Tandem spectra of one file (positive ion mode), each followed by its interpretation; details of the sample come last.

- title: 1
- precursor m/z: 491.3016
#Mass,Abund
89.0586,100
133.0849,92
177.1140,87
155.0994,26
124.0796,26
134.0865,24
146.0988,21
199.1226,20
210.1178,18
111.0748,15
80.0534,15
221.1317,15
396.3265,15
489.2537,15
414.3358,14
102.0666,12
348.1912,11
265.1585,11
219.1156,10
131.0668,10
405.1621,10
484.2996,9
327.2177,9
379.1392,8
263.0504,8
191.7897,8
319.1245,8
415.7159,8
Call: Tentative composition C28H43O7+. A better scan would help confirm this. Much of the strong signal is not assigned to this ion. Eluted at 4.0 min.

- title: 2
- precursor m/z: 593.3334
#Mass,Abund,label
343.1644,100,C19H23N2O4+
593.3317,75,C33H45N4O6+ (precursor)
344.1710,70,C19H24N2O4+•
591.3185,61,
345.1788,22,C19H25N2O4+
469.2540,9,
468.2482,9,C26H34N3O5+ loss of C7H11NO
470.2609,7,C26H36N3O5+ loss of C7H9NO
467.2440,7,
211.1225,5,C14H15N2+
164.0732,5,
285.1608,5,C17H21N2O2+
283.1422,4,
271.1435,3,
225.1381,3,
286.1614,3,
166.0898,2,
226.1482,2,
212.1296,2,
471.2610,2,
Call: C33H45N4O6+; most likely C33H44N4O6 as [M+H]+. No structure assigned. Confidence 0.85. Eluted at 4.0 min.
Possible structures for C33H44N4O6 [M+H]+ (probability): CCC1=C(C)C(=O)NC1CC1=NC(=Cc2[nH]c(CC3NC(=O)C(CC)C3C)c(C)c2CCC(=O)O)C(CCC(=O)O)=C1C (in silico), p=12%; CCC=C(C)C(Cc1[nH]c(C=C2N=C(CC3NC(=O)C(C)=C3CC)C(C)=C2CCC(=O)O)c(CCC(=O)O)c1C)NC=O, p=4%; other, p=84%

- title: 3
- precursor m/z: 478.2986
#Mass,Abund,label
380.3306,100,C27H42N+ loss of H2O4S
478.2994,82,C27H44NO4S+ (precursor)
398.3401,40,C27H44NO+ loss of SO3
381.3366,24,
399.3439,10,
382.3395,7,
124.0789,5,
89.0593,5,
316.7917,3,
190.1181,3,
295.1740,3,
444.1017,3,
155.0669,3,
209.0853,3,
444.4765,3,
144.0777,3,
212.9464,3,
306.0437,3,
375.2002,3,
128.0650,3,
273.1674,3,
287.1443,2,
330.7925,2,
220.0976,2,
400.3496,2,
399.1436,2,
178.1686,2,
231.1229,2,
Call: Tentative composition C27H44NO4S+. Likely class: Steroids and steroid derivatives. Confidence 0.63. Eluted at 4.1 min.

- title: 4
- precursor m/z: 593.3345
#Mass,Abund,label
343.1657,100,C19H23N2O4+
593.3326,83,C33H45N4O6+ (precursor)
344.1710,75,C19H24N2O4+•
591.3180,71,
345.1768,16,
211.1215,11,C14H15N2+
469.2587,10,C28H37O6+ loss of C5H8N4
285.1612,9,
225.1396,7,
466.2344,6,
468.2523,6,C31H34NO3+ loss of C2H11N3O3
271.1427,6,C16H19N2O2+
164.0684,5,
283.1424,5,C17H19N2O2+
286.1653,4,C14H24NO5+
467.2399,4,C28H35O6+ loss of C5H10N4
470.2614,4,
271.1089,3,
180.1039,3,
269.1300,2,
120.0819,2,
346.1700,2,
282.1468,2,
300.1838,2,
181.1018,2,
572.2552,2,
Call: C33H45N4O6+; most likely C33H44N4O6 as [M+H]+. No structure assigned. Likely class: Tetrapyrroles and derivatives. Confidence 0.84. Eluted at 4.0 min.
Possible structures for C33H44N4O6 [M+H]+ (probability): CCC1=C(C)C(=O)NC1CC1=NC(=Cc2[nH]c(CC3NC(=O)C(CC)C3C)c(C)c2CCC(=O)O)C(CCC(=O)O)=C1C (in silico), p=12%; CCC=C(C)C(Cc1[nH]c(C=C2N=C(CC3NC(=O)C(C)=C3CC)C(C)=C2CCC(=O)O)c(CCC(=O)O)c1C)NC=O, p=4%; other, p=84%

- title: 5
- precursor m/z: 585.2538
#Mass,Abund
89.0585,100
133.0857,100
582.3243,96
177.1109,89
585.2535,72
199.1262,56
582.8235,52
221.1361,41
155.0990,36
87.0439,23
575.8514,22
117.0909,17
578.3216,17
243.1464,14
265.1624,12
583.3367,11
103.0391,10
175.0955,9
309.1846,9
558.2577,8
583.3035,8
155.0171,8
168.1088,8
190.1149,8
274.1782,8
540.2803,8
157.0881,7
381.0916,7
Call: Small ions: 103.0391 C4H7O3+, 89.0585 C4H9O2+, 87.0439 C4H7O2+. Commonly read as 89.0585 (polyethylene glycol unit), though other structures fit. No confident formula. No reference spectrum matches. Eluted at 3.8 min.

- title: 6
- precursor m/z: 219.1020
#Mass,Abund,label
219.1007,100,C13H15O3+ (precursor)
173.0951,49,C12H13O+ loss of CH2O2
145.1003,30,C11H13+ loss of C2H2O3
155.0858,25,C12H11+ loss of CH2O2 + H2O
191.1038,14,
119.0848,8,C9H11+ loss of C4H4O3
143.0847,8,C11H11+ loss of C2H4O3
163.0683,7,
164.0759,6,
120.0784,6,
192.1092,6,
200.0747,5,
162.8923,5,
115.0502,4,
116.0663,4,
157.0726,4,
174.0958,4,
150.9489,3,
117.0712,3,
217.1062,3,
Call: C13H15O3+; most likely C13H14O3 as [M+H]+. No structure assigned. Confidence 0.86. Eluted at 3.8 min.

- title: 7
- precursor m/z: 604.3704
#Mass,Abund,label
133.0849,100,C6H13O3+
199.1241,49,
89.0599,44,C4H9O2+
221.1401,31,C13H19NO2+•
177.1126,30,C8H17O4+
243.1557,27,
193.0502,19,C10H9O4+
265.1627,16,C12H25O6+
102.0665,15,
601.8536,12,
87.0429,11,C4H7O2+
222.1365,11,
371.2196,11,
463.3156,11,
223.1243,11,
555.6030,11,
128.0736,10,
250.9562,10,
384.1147,10,
589.3275,9,
589.8268,9,
189.1673,8,
237.0736,8,
214.1209,8,C14H16NO+
449.7158,8,
90.0624,8,
111.0717,8,
155.0998,8,
Call: Tentative composition C30H54NO11+. A better scan would help confirm this. Confidence 0.81. Eluted at 3.8 min.

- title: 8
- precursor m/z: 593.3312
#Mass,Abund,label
343.1654,100,C19H23N2O4+
593.3323,75,C33H45N4O6+ (precursor)
591.3203,68,
344.1715,56,C19H24N2O4+•
345.1749,12,
285.1580,8,C17H21N2O2+
469.2499,7,C30H33N2O3+ loss of C3H12N2O3
466.2333,5,C26H32N3O5+ loss of C7H13NO
467.2441,5,
468.2458,5,C26H34N3O5+ loss of C7H11NO
86.0962,4,
164.0658,4,
470.2622,4,
283.1450,4,
456.1905,3,
87.0439,3,
330.1604,3,
346.1831,3,
198.1985,3,
166.0860,3,
225.1366,3,
280.1232,3,
539.2803,3,
325.1569,3,
424.8916,2,
471.2294,2,
211.1234,2,
270.1330,2,
Call: C33H45N4O6+; most likely C33H44N4O6 as [M+H]+. No structure assigned. Likely class: Tetrapyrroles and derivatives. Confidence 0.83. Eluted at 3.9 min.
Possible structures for C33H44N4O6 [M+H]+ (probability): CCC1=C(C)C(=O)NC1CC1=NC(=Cc2[nH]c(CC3NC(=O)C(CC)C3C)c(C)c2CCC(=O)O)C(CCC(=O)O)=C1C (in silico), p=12%; CCC=C(C)C(Cc1[nH]c(C=C2N=C(CC3NC(=O)C(C)=C3CC)C(C)=C2CCC(=O)O)c(CCC(=O)O)c1C)NC=O, p=4%; other, p=84%

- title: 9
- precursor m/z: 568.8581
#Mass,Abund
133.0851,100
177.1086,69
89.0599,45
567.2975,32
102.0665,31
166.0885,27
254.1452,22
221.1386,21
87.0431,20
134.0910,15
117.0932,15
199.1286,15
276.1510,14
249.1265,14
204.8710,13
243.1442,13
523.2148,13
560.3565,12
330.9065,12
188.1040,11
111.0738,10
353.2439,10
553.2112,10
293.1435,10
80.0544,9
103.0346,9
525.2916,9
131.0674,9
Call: Small ions: 89.0599 C4H9O2+, 87.0431 C4H7O2+. Commonly read as 89.0599 (polyethylene glycol unit), though other structures fit. No confident formula. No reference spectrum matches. Eluted at 3.8 min.

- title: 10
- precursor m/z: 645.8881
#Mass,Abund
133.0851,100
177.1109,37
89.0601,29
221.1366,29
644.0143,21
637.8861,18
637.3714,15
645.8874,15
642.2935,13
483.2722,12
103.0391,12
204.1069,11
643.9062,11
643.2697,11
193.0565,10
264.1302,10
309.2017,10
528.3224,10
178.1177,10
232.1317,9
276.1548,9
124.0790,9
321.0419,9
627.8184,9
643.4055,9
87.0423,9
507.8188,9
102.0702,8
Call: Small ions: 103.0391 C4H7O3+, 89.0601 C4H9O2+. Commonly read as 89.0601 (polyethylene glycol unit), though other structures fit. No confident formula. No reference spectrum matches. Eluted at 3.8 min.

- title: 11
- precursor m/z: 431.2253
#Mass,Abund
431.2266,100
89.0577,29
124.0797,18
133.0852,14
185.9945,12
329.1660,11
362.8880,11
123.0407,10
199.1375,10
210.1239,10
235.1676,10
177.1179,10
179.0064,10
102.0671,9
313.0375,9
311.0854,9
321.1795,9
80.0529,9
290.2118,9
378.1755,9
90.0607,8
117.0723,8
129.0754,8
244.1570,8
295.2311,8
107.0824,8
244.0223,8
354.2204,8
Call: Tentative composition C19H36NaO9+. This ion alone may not settle the call. Eluted at 3.9 min.

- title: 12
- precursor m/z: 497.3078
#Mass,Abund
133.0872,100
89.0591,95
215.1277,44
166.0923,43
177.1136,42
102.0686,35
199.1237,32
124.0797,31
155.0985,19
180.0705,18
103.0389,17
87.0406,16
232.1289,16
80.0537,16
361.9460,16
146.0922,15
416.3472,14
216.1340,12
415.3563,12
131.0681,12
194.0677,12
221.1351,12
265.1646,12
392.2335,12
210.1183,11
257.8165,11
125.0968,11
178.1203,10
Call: Small ions: 125.0968 C8H13O+, 103.0389 C4H7O3+, 89.0591 C4H9O2+. Commonly read as 89.0591 (polyethylene glycol unit), though other structures fit. No confident formula. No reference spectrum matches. Eluted at 4.0 min.

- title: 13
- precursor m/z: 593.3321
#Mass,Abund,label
343.1652,100,C19H23N2O4+
593.3342,65,C33H45N4O6+ (precursor)
591.3176,56,
344.1715,48,
345.1789,21,C19H25N2O4+
285.1617,7,C22H21+
468.2434,6,
270.1365,4,
467.2453,4,
211.1237,4,
210.1171,4,
271.1375,4,
286.1663,3,
346.1809,3,
466.2331,3,
469.2553,3,
283.1495,3,
590.2988,3,
226.1428,3,
470.2618,3,
269.1315,2,
Call: C33H45N4O6+; most likely C33H44N4O6 as [M+H]+. No structure assigned. Likely class: Tetrapyrroles and derivatives. Confidence 0.84. Eluted at 3.9 min.
Possible structures for C33H44N4O6 [M+H]+ (probability): CCC1=C(C)C(=O)NC1CC1=NC(=Cc2[nH]c(CC3NC(=O)C(CC)C3C)c(C)c2CCC(=O)O)C(CCC(=O)O)=C1C (in silico), p=12%; CCC=C(C)C(Cc1[nH]c(C=C2N=C(CC3NC(=O)C(C)=C3CC)C(C)=C2CCC(=O)O)c(CCC(=O)O)c1C)NC=O, p=4%; other, p=84%

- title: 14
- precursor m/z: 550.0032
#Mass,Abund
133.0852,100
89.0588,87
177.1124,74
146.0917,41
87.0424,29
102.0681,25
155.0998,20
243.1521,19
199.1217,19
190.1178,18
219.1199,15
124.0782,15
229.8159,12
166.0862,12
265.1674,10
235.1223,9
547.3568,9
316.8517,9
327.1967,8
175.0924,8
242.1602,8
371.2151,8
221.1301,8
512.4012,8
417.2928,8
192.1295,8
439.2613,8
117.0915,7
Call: Small ions: 146.0917 C5H12N3O2+, 117.0915 C6H13O2+, 89.0588 C4H9O2+. Commonly read as 89.0588 (polyethylene glycol unit), though other structures fit. Tentative formulas, best first: C17H24BrCl2KN5O4+ (82% of fragment height). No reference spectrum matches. Eluted at 4.0 min.

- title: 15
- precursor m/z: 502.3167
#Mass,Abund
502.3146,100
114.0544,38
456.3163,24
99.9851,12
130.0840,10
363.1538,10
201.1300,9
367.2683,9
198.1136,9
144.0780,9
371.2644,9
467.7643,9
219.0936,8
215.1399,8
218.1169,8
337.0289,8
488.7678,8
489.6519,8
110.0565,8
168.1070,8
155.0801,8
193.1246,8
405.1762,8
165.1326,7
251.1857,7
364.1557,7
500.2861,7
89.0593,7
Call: Tentative composition C29H44NO6+. A better scan would help confirm this. Eluted at 4.0 min.

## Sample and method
Organism or sample type: Homo sapiens
Mass spectrometer: maXis
Study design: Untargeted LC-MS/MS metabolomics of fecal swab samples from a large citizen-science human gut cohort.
Clinical group: unhealthy (not otherwise specified)
Extract: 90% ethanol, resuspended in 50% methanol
Material: feces
Study: AmericanGut3K dataset
